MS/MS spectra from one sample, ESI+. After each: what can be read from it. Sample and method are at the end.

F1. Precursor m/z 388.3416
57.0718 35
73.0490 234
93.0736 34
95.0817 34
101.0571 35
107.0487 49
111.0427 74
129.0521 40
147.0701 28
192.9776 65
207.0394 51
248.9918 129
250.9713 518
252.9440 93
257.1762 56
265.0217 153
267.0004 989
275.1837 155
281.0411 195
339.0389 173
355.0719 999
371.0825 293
Likely siloxane background ion. Estimated probability 0.95. RT = 22.2 min

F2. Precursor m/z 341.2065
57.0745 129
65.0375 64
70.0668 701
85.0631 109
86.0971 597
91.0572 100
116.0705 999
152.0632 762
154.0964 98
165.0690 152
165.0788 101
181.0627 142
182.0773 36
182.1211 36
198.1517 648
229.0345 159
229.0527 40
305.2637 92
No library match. Formula: undetermined. Fragments with one fitting formula: 116.0705 C5H10NO2+, 86.0971 C5H12N+. Commonly read as 86.0971 (leucine or isoleucine immonium), though other structures fit. RT = 22.2 min

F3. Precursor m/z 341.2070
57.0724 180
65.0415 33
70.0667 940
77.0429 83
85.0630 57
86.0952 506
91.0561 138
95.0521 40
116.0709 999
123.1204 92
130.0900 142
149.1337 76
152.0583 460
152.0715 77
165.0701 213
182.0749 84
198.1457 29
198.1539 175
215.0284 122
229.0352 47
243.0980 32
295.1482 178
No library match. Formula: undetermined. Fragments with one fitting formula: 152.0715 C8H10NO2+, 149.1337 C11H17+, 116.0709 C5H10NO2+. RT = 22.2 min

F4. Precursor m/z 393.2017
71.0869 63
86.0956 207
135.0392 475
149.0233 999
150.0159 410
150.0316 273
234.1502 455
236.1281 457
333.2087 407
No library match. Formula candidates: C20H29N2O6+ (score 0.26, explains 95%). Fragments with one fitting formula: 86.0956 C5H12N+. Commonly read as 86.0956 (leucine or isoleucine immonium), though other structures fit. RT = 22.3 min

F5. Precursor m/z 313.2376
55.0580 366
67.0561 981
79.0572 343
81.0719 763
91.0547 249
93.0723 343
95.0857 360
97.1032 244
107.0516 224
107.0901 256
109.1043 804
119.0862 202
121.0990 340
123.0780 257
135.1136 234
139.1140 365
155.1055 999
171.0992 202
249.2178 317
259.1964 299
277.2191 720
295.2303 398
Ion formula probably C18H33O4+. This ion alone may not settle the call. Much of the strong signal is not assigned to this ion. RT = 22.3 min

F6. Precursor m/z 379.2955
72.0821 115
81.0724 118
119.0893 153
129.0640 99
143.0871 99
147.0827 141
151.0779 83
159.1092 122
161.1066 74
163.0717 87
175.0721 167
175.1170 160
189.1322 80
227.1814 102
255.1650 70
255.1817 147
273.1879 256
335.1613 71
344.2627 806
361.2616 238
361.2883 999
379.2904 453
Ion formula probably C22H39N2O3+. RT = 22.4 min

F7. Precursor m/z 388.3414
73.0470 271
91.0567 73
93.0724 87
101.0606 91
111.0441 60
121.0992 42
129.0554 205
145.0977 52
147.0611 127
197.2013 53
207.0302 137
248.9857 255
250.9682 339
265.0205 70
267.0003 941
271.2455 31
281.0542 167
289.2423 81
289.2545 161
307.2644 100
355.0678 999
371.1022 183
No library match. Formula: undetermined. Fragments with one fitting formula: 129.0554 C6H9O3+, 101.0606 C5H9O2+. RT = 22.5 min

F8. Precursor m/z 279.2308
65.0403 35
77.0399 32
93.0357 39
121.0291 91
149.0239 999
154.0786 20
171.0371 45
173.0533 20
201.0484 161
Ion formula probably C18H31O2+. This spectrum alone may not be enough to confirm it. Much of the strong signal is not assigned to this ion. RT = 22.6 min

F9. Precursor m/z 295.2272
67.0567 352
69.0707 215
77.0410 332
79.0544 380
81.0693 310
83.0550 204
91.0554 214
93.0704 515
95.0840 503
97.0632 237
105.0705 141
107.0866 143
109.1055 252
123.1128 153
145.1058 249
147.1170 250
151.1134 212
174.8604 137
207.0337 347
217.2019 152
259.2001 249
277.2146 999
Composition C18H31O3+; not identified further. Much of the strong signal is not assigned to this ion. RT = 22.6 min

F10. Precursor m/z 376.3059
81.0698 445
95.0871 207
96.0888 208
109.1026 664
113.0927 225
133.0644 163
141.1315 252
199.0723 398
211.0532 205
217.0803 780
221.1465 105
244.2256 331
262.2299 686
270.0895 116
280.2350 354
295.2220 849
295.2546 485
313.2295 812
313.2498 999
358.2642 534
Composition C20H42NO5+; not identified further. A better scan would help confirm this. RT = 22.6 min

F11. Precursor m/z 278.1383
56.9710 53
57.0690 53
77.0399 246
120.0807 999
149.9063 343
Likely formula C15H19NO4 ([M+H]+, ion C15H20NO4+). Estimated probability 0.72. RT = 22.8 min.
Fragment ions: m/z 120.0807 C8H10N+; m/z 57.0690 C4H9+
Possible structures for C15H19NO4 [M+H]+ (probability): 2-(5-oxohexanoylamino)-3-phenylpropanoic acid, CC(=O)CCCC(=O)NC(Cc1ccccc1)C(=O)O: 0.07; CC(C)CC(=O)C(=O)NC(Cc1ccccc1)C(=O)O (in silico): 0.07; other: 0.86

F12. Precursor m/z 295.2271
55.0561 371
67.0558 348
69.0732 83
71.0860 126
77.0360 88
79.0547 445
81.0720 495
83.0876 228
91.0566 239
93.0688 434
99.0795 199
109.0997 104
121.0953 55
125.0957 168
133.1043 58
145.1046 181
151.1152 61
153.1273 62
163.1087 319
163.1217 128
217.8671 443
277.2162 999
Composition C18H31O3+; not identified further. RT = 22.8 min

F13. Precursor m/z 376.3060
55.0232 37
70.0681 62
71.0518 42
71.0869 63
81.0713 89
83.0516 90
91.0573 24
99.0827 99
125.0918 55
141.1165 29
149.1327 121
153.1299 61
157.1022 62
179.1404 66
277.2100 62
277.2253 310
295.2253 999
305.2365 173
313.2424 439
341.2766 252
Ion formula probably C20H42NO5+. Estimated probability 0.56. RT = 22.8 min.
Fragment ions: m/z 295.2253 C18H31O3+; m/z 157.1022 C12H13+; m/z 149.1327 C11H17+

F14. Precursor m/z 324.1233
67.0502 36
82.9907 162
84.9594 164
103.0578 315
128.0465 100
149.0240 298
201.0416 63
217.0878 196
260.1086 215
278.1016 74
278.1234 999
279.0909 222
Ion formula probably C19H18NO4+. Much of the strong signal is not assigned to this ion. RT = 22.9 min

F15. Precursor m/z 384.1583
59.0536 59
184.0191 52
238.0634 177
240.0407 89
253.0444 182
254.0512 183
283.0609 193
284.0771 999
Ion formula probably C17H26N3O5S+. RT = 22.9 min

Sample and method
Source given for the study: vinegar
Acquired on: Agilent 5977B,  TripleTOF5600
Sample metadata: material: commercial vinegar
Dataset: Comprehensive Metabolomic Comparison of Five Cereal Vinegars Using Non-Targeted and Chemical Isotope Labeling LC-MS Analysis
Tags: GC-MS, LC-MS
Accession: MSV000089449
